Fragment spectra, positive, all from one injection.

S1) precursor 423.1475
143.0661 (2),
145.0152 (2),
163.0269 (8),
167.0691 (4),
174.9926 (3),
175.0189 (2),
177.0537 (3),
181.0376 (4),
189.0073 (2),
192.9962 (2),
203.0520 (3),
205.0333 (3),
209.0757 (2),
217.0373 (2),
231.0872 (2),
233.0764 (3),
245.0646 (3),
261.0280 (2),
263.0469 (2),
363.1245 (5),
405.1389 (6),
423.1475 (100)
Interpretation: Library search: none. Formula candidates: C22H23N4O3S+ (100% of fragment height). Mass differences fit H2O to 405.1389, C2H4O2 to 363.1245. tR 0.4 min.

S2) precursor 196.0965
94.0658 (16) = C6H8N+,
96.0437 (100) = C5H6NO+,
110.0960 (9) = C7H12N+ (C3H2O3 lost),
126.0550 (19) = C6H8NO2+ (C4H6O lost),
127.0058 (11),
128.9859 (13),
129.0237 (18),
133.0751 (12),
134.0610 (10) = C8H8NO+ (C2H6O2 lost),
136.0769 (14) = C8H10NO+ (C2H4O2 lost),
145.0169 (12),
146.9982 (12),
147.0329 (19),
149.1080 (10),
150.0906 (12) = C9H12NO+ (CH2O2 lost),
154.9996 (13),
165.0425 (13),
173.0108 (9),
174.9843 (21),
178.0868 (9) = C10H12NO2+ (H2O lost),
191.0235 (13),
196.0965 (13) = C10H14NO3+ (precursor)
Interpretation: C10H14NO3+; most likely C10H13NO3 as [M+H]+. No structure assigned. tR 0.4 min.

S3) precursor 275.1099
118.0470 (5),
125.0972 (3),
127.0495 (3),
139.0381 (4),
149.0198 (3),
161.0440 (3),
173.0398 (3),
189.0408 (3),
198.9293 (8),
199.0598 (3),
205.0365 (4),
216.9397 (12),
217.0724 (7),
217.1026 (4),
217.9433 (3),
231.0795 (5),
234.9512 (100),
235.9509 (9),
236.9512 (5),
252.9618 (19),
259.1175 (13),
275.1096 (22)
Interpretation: Best ion formula, uncertain: C16H19O2S+. This spectrum alone may not be enough to confirm it. Some main peaks are unassigned, so the spectrum may be mixed. tR 1.0 min.

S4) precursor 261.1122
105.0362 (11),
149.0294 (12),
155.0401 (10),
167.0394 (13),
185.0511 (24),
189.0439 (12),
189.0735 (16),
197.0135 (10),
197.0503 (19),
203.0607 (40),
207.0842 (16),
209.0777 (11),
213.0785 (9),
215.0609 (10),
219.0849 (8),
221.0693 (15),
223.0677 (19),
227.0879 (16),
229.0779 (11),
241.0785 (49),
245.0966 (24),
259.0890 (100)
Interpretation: Best ion formula, uncertain: C15H17O4+. A better scan would help confirm this. Some main peaks are unassigned, so the spectrum may be mixed. tR 4.0 min.

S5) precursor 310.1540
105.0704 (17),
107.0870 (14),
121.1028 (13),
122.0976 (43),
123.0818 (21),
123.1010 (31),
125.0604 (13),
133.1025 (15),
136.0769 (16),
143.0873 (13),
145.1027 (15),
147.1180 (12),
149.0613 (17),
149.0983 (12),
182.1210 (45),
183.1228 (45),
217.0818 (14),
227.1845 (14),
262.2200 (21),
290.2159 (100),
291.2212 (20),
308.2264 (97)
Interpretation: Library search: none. No confident formula. Fragments with one fitting formula: 122.0976 C8H12N+, 121.1028 C9H13+, 107.0870 C8H11+. tR 4.3 min.

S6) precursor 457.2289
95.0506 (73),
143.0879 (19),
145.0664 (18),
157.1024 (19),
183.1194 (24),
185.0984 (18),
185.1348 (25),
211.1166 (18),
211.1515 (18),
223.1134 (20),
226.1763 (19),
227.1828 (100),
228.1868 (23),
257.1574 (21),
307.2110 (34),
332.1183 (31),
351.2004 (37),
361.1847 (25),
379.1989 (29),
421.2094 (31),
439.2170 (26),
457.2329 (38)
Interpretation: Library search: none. Formula candidates: C24H33N4O3S+ (100% of fragment height); C20H41O7S2+ (95% of fragment height). Mass differences fit H2O to 439.2170, 2 H2O to 421.2094. tR 4.3 min.

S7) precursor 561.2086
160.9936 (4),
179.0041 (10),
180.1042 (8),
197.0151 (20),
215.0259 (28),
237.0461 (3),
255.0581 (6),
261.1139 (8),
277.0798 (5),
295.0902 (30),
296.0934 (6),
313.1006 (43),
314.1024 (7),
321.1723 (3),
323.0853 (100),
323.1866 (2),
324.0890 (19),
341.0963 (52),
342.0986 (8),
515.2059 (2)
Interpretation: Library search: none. Formula candidates: C27H33N2O11+ (100% of fragment height). tR 4.6 min.

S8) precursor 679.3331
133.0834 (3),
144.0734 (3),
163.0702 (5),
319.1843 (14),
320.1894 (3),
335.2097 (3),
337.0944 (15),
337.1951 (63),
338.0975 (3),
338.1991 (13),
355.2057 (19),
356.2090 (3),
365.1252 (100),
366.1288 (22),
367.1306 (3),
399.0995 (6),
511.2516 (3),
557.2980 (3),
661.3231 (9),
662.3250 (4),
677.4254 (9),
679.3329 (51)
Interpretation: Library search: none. Formula candidates: C36H47N4O9+ (95% of fragment height). tR 6.8 min.

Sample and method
Source: Homo sapiens
Acquired on: impact
Material: Urine
Method: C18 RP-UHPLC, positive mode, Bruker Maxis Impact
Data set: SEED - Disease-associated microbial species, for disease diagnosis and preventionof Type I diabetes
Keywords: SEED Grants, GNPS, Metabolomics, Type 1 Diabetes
